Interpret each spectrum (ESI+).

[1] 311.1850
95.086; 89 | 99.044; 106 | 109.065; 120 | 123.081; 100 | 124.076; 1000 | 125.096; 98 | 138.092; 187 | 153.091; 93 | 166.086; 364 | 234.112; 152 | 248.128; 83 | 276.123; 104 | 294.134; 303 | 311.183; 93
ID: Tentative composition C17H27O5+. A better scan would help confirm this. Much of the strong signal is not assigned to this ion. Retention 3.0 min.

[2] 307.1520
83.086; 55 <C6H11+> | 99.044; 50 <C5H7O2+> | 123.081; 38 <C8H11O+> | 126.092; 135 | 137.046; 51 | 164.071; 36 | 166.086; 48 | 183.138; 43 <C11H19O2+> | 201.113; 58 <C10H17O4+> | 243.159; 32 <C13H23O4+ (loss of C2HNaO)> | 245.070; 104 | 263.080; 40 | 291.171; 66 | 307.152; 1000 <precursor>
ID: Tentative composition C15H24NaO5+. (p = 0.78). Retention 3.1 min.

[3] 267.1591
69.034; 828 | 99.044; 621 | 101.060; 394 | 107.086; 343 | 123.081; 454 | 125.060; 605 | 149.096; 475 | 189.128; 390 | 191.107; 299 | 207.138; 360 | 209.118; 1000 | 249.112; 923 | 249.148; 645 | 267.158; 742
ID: Neutral losses: H2O to 249.148, C2H4O2 to 207.138. Low-mass fragments fit 149.096 C10H13O+, 125.060 C7H9O2+, 123.081 C8H11O+, 107.086 C8H11+, 101.060 C5H9O2+, 99.044 C5H7O2+, 69.034 C4H5O+. Retention 3.2 min.

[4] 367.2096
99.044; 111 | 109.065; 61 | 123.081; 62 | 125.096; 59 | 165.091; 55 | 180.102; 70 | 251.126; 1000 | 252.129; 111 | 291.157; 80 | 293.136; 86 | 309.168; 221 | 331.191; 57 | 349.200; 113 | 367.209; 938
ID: Likely magnesium adduct ion: MgC16H36O5Cl+. (p = 0.67). Retention 3.2 min.

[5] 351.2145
85.065; 20 <C5H9O+> | 95.085; 23 <C7H11+> | 99.044; 39 <C5H7O2+> | 109.065; 33 <C7H9O+> | 123.081; 27 <C8H11O+> | 125.096; 19 <C8H13O+> | 149.096; 20 <C10H13O+> | 166.086; 44 | 235.094; 104 <C11H16NaO4+> | 251.126; 21 <C12H20NaO4+> | 293.136; 26 <C14H22NaO5+ (loss of C4H10)> | 332.222; 20 | 333.204; 69 <C18H30NaO4+ (loss of H2O)> | 351.214; 1000 <precursor>
ID: Tentative composition C18H32NaO5+. (p = 0.61). Retention 3.2 min.

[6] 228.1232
83.049; 22 | 105.034; 245 <C7H5O+ benzoyl> | 109.101; 25 | 111.044; 62 <C6H7O2+> | 149.060; 1000 <C9H9O2+ (*CCOC(=O)c1ccccc1)> | 150.063; 101 | 153.127; 24 | 163.112; 42 | 181.123; 50 | 186.103; 489 | 187.106; 22 | 191.107; 24 | 201.114; 61 | 211.097; 25
ID: Likely 2-(2-Hydroxyethoxy)ethyl benzoate, O=C(OCCOCCO)c1ccccc1 (C11H14O4, [M+NH4]+). (p = 0.78). Retention 3.3 min.
Ranked candidates for C11H14O4 [M+NH4]+: 0.78 2-(2-Hydroxyethoxy)ethyl benzoate, O=C(OCCOCCO)c1ccccc1 | 0.22 none of these

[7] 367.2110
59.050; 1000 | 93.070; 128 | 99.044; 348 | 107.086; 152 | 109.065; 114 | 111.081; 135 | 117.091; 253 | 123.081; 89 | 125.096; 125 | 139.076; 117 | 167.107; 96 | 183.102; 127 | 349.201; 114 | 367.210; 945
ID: Neutral losses: H2O to 349.201. Ranked ion formulas (unconfirmed): C20H31O6+ (96% of fragment height). Assuming C20H31O6+: assigned ions: 349.201 C20H29O5+, 183.102 C10H15O3+, 167.107 C10H15O2+, 139.076 C8H11O2+, 125.096 C8H13O+, 123.081 C8H11O+, 117.091 C6H13O2+, 111.081 C7H11O+, 109.065 C7H9O+, 107.086 C8H11+, 99.044 C5H7O2+, 93.070 C7H9+, 59.050 C3H7O+. Retention 3.4 min.

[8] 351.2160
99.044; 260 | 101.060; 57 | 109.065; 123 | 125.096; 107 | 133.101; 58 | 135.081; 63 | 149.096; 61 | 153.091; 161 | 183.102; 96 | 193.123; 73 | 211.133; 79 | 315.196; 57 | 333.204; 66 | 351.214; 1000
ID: Neutral losses: 2 H2O to 315.196. Ranked ion formulas (unconfirmed): C20H31O5+ (95% of fragment height). Assuming C20H31O5+: peaks explained: 315.196 C20H27O3+, 211.133 C12H19O3+, 193.123 C12H17O2+, 183.102 C10H15O3+, 153.091 C9H13O2+, 149.096 C10H13O+, 135.081 C9H11O+, 133.101 C10H13+, 125.096 C8H13O+, 109.065 C7H9O+, 101.060 C5H9O2+, 99.044 C5H7O2+. Retention 3.4 min.

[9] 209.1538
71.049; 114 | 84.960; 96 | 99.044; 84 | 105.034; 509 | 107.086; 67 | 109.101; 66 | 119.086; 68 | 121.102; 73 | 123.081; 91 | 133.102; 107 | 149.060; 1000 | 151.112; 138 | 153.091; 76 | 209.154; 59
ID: Tentative composition C13H21O2+. Much of the strong signal is not assigned to this ion. Retention 3.5 min.

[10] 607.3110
124.076; 101 <C7H10NO+> | 180.102; 1000 <C10H14NO2+> | 181.106; 78 | 301.155; 51 <C17H21N2O3+> | 303.170; 366 <C17H23N2O3+> | 304.174; 67 | 315.134; 29 | 317.150; 178 <C17H21N2O4+> | 318.153; 23
ID: Tentative composition C33H43N4O7+. Class: Tetrapyrroles and derivatives. (p = 0.89). Retention 3.6 min.

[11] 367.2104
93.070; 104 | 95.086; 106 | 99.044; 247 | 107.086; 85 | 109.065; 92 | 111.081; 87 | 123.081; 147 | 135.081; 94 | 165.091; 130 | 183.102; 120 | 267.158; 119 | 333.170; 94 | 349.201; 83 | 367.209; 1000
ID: Neutral losses: H2O to 349.201. Ranked ion formulas (unconfirmed): C20H31O6+ (86% of fragment height). Assuming C20H31O6+: fragments: 349.201 C20H29O5+, 333.170 C19H25O5+, 183.102 C10H15O3+, 165.091 C10H13O2+, 135.081 C9H11O+, 123.081 C8H11O+, 111.081 C7H11O+, 109.065 C7H9O+, 107.086 C8H11+, 99.044 C5H7O2+, 95.086 C7H11+, 93.070 C7H9+. Retention 3.6 min.

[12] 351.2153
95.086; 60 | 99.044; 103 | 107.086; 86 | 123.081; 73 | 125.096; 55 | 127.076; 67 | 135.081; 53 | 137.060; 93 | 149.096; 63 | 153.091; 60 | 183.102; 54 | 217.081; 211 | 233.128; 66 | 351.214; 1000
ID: Low-mass fragments fit 153.091 C9H13O2+, 149.096 C10H13O+, 137.060 C8H9O2+, 135.081 C9H11O+, 127.076 C7H11O2+, 125.096 C8H13O+, 123.081 C8H11O+, 107.086 C8H11+, 99.044 C5H7O2+, 95.086 C7H11+. Retention 3.6 min.

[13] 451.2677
81.070; 119 <C6H9+> | 99.044; 100 <C5H7O2+> | 111.081; 119 <C7H11O+> | 123.081; 148 <C8H11O+> | 125.096; 126 <C8H13O+> | 133.101; 104 <C10H13+> | 180.102; 101 | 183.102; 121 <C10H15O3+> | 209.118; 97 <C12H17O3+> | 251.126; 183 <C12H20NaO4+> | 335.183; 1000 <C17H28NaO5+> | 336.187; 228 | 393.226; 201 <C20H34NaO6+ (loss of C3H6O)> | 451.267; 803 <precursor>
ID: Likely formula C23H40O7 ([M+Na]+, ion C23H40NaO7+). Another ion of the same compound would help confirm this. (p = 0.84). Retention 3.7 min.

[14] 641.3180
89.060; 77 | 124.076; 102 <C7H10NO+> | 148.076; 78 <C9H10NO+> | 162.091; 82 <C10H12NO+> | 180.102; 1000 <C10H14NO2+> | 181.105; 61 | 206.081; 114 <C11H12NO3+> | 280.118; 67 <C14H18NO5+> | 289.155; 55 <C16H21N2O3+> | 301.155; 235 <C17H21N2O3+> | 303.171; 241 <C17H23N2O3+> | 308.113; 178 <C15H18NO6+> | 398.207; 88 <C22H28N3O4+> | 429.166; 170 <C22H25N2O7+>
ID: Tentative composition C33H45N4O9+. Another ion of the same compound would help confirm this. (p = 0.53). Retention 3.8 min.

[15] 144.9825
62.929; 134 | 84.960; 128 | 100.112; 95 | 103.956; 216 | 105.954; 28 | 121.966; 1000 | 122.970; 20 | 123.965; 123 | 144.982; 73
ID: Likely inorganic or metal-containing ion. (p = 0.80). Retention 4.0 min.

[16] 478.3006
55.055; 94 <C4H7+> | 59.050; 1000 <C3H7O+> | 81.070; 78 <C6H9+> | 83.049; 155 <C5H7O+> | 95.086; 77 <C7H11+> | 99.044; 65 <C5H7O2+> | 101.060; 91 <C5H9O2+> | 107.086; 88 <C8H11+> | 125.096; 127 <C8H13O+> | 145.102; 69 <C11H13+> | 227.128; 159 <C12H19O4+> | 233.076; 118 | 245.139; 84 <C12H21O5+> | 407.257; 71
ID: Likely formula C23H40O9 ([M+NH4]+, ion C23H44NO9+). (p = 0.82). Retention 4.0 min.

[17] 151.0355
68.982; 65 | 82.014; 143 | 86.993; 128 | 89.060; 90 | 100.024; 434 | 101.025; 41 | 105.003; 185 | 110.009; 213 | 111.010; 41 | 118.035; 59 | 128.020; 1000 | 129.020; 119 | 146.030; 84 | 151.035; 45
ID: Likely magnesium adduct ion: MgC5H7N2O2+. (p = 0.79). Retention 4.2 min.

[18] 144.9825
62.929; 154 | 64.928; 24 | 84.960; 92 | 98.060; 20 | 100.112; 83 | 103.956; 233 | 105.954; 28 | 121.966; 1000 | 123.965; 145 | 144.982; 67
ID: Likely inorganic or metal-containing ion. (p = 0.80). Retention 4.2 min.

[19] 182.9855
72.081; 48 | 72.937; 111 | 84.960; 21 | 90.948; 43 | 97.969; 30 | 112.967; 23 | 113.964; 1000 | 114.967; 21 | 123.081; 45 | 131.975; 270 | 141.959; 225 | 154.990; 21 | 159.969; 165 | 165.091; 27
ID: Likely inorganic or metal-containing ion. (p = 0.80). Retention 4.4 min.

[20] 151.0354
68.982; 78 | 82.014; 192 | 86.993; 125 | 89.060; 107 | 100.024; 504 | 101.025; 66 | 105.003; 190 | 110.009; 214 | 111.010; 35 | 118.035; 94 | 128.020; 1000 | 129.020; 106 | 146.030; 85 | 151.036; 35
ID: Likely magnesium adduct ion: MgC5H7N2O2+. (p = 0.79). Retention 4.4 min.

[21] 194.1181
58.066; 155 <C3H8N+> | 73.029; 42 <C3H5O2+> | 89.060; 268 | 107.049; 32 <C7H7O+ (loss of C4H9NO)> | 107.086; 45 <C8H11+ (loss of C3H5NO2)> | 126.972; 34 | 130.017; 78 | 131.951; 35 | 133.086; 60 | 135.044; 421 <C8H7O2+ (loss of C3H9N)> | 135.117; 185 <C10H15+ (loss of CHNO2)> | 136.048; 43 | 137.097; 35 <C9H13O+ (loss of C2H3NO)> | 194.118; 1000 <precursor>
ID: Tentative composition C11H16NO2+. (p = 0.66). Retention 4.4 min.
Ranked candidates for C11H16NO2 [M]+: 0.29 (3-carboxyphenyl)methyl-trimethylazanium, C[N+](C)(C)Cc1cccc(C(=O)O)c1 | 0.05 (4-carboxyphenyl)methyl-trimethylazanium, C[N+](C)(C)Cc1ccc(C(=O)O)cc1 | 0.66 none of these

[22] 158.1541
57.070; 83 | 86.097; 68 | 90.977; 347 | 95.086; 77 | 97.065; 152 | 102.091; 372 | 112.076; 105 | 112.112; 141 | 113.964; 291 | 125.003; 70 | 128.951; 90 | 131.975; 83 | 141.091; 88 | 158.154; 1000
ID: The ion is C9H20NO+. A better scan would help confirm this. Retention 4.4 min.

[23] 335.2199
81.070; 36 <C6H9+> | 83.085; 22 <C6H11+> | 90.977; 46 | 93.070; 30 <C7H9+> | 95.086; 27 <C7H11+> | 121.102; 30 <C9H13+> | 123.081; 40 <C8H11O+> | 123.117; 25 <C9H15+> | 125.096; 23 <C8H13O+> | 137.060; 28 <C8H9O2+> | 137.096; 24 <C9H13O+> | 317.210; 28 <C18H30NaO3+ (loss of H2O)> | 319.226; 28 | 335.219; 1000 <precursor>
ID: The ion is C18H32NaO4+. Another ion of the same compound would help confirm this. (p = 0.94). Retention 4.5 min.

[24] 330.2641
69.070; 179 <C5H9+> | 81.070; 195 <C6H9+> | 83.086; 180 <C6H11+> | 89.060; 209 | 93.070; 137 <C7H9+> | 95.086; 264 <C7H11+> | 105.034; 134 <C7H5O+> | 107.086; 129 <C8H11+> | 109.101; 129 <C8H13+> | 121.102; 163 <C9H13+> | 125.097; 157 <C8H13O+> | 135.117; 118 <C10H15+> | 149.060; 1000 <C9H9O2+> | 277.216; 127
ID: Likely formula C18H32O4 ([M+NH4]+, ion C18H36NO4+). (p = 0.85). Retention 4.6 min.

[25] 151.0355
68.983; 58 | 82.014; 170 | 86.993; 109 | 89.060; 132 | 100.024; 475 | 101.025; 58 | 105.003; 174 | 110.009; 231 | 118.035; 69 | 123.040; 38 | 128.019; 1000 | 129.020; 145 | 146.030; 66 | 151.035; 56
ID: Likely magnesium adduct ion: MgC5H7N2O2+. (p = 0.79). Retention 4.6 min.

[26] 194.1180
58.066; 173 <C3H8N+> | 73.029; 38 <C3H5O2+> | 89.060; 302 | 93.070; 64 <C7H9+> | 107.049; 32 <C7H7O+ (loss of C4H9NO)> | 107.086; 45 <C8H11+ (loss of C3H5NO2)> | 109.959; 32 | 130.017; 85 | 133.086; 60 | 135.044; 471 <C8H7O2+ (loss of C3H9N)> | 135.117; 180 <C10H15+ (loss of CHNO2)> | 136.048; 36 | 172.978; 30 | 194.118; 1000 <precursor>
ID: Tentative composition C11H16NO2+. (p = 0.80). Retention 4.6 min.
Ranked candidates: 0.30 (3-carboxyphenyl)methyl-trimethylazanium, C[N+](C)(C)Cc1cccc(C(=O)O)c1 as [M]+ | 0.17 (4-carboxyphenyl)methyl-trimethylazanium, C[N+](C)(C)Cc1ccc(C(=O)O)cc1 as [M]+ | 0.07 1,3-Benzodioxolylbutanamine, CCC(N)Cc1ccc2c(c1)OCO2 as [M+H]+ | 0.46 none of these

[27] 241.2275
57.070; 167 <C4H9+> | 69.070; 208 <C5H9+> | 73.040; 647 <C2H5N2O+> | 81.070; 83 <C6H9+> | 83.086; 167 <C6H11+> | 97.101; 107 <C7H13+> | 109.065; 93 <C7H9O+> | 109.101; 65 <C8H13+> | 111.117; 94 <C8H15+> | 113.060; 78 | 121.101; 67 <C9H13+> | 123.081; 79 <C8H11O+> | 198.222; 310 <C13H28N+ (loss of HNCO)> | 241.227; 1000 <precursor>
ID: Likely formula C14H28N2O ([M+H]+, ion C14H29N2O+). (p = 0.85). Retention 4.6 min.
Ranked candidates for C14H28N2O [M+H]+: 0.08 5,5-dipentyl-1,3-diazinan-2-one, CCCCCC1(CCCCC)CNC(=O)NC1 | 0.08 4-undecylimidazolidin-2-one, CCCCCCCCCCCC1CNC(=O)N1 | 0.84 none of these

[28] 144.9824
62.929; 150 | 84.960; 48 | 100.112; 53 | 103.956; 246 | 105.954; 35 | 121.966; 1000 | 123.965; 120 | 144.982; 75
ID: Likely inorganic or metal-containing ion. (p = 0.80). Retention 4.7 min.

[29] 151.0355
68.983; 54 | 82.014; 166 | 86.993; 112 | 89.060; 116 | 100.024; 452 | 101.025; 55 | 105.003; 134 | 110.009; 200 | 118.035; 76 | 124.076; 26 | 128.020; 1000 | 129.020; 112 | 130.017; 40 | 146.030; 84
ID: Likely magnesium adduct ion: MgC5H7N2O2+. (p = 0.79). Retention 4.7 min.

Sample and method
Sample origin: Homo sapiens
Acquired on: Q Exactive
Study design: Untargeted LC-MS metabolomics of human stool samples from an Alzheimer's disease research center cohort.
This injection: material: stool
Dataset: U19 Stanford ADRC Samples
